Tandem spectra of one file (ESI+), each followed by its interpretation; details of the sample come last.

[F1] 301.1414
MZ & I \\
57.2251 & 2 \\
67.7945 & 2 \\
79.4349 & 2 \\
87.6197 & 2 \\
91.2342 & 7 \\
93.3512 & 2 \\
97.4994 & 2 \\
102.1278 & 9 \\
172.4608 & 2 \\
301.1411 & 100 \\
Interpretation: Composition C16H22NaO4+; not identified further. Another ion of the same compound would help confirm this. Retention time: 372 s. Collision energy 22.5.

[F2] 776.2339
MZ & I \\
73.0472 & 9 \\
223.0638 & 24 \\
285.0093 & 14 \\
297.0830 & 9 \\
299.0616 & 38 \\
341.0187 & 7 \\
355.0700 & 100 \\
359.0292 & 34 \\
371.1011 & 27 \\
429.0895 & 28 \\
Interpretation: Reads as siloxane background ion. Estimated probability 0.95. Retention time: 374 s. Collision energy 22.5.

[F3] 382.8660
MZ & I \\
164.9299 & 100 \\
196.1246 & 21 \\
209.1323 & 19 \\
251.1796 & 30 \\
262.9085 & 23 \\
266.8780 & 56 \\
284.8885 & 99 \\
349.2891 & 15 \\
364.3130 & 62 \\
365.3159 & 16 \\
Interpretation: Reads as inorganic or metal-containing ion. A better scan would help confirm this. Estimated probability 0.78. Retention time: 376 s. Collision energy 22.5.

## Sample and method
Sample origin: Homo sapiens
MS platform: Thermo Q Exactive Orbitrap
Strain: HepG2
Treatment: untreated control
Method: Reversed phase; Acquity CSH C18 (100 x 2.1mm, 1.7um)
Material: HepG2 cells
Time: 24 h
Dataset: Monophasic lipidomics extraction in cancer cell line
